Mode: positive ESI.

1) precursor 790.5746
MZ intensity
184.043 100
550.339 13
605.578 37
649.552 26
Tentative composition C46H81NO7P+. Eluted at 19.1 min.

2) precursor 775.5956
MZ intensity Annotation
146.982 100
474.299 6 C24H45NO6P+
570.549 52 C35H72NO4+
571.552 5
592.530 75 C37H70NO4+
593.535 8
716.523 23 C39H75NO8P+ (loss of C3H9N)
775.597 8 C42H84N2O8P+ (precursor)
Tentative composition C42H84N2O8P+. A better scan would help confirm this. (p = 0.79). Eluted at 19.3 min.

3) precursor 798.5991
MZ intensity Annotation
184.028 100 C8H9O3P+•
185.041 17
544.402 10
766.789 4
Tentative composition C45H85NO8P+. A better scan would help confirm this. (p = 0.66). Eluted at 19.3 min.

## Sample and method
Source: Homo sapiens
Mass spectrometer: LTQ Velos ETD
Method: LC-MS/MS lipidomics positive mode
Clinical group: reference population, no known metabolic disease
Material: blood plasma
Study: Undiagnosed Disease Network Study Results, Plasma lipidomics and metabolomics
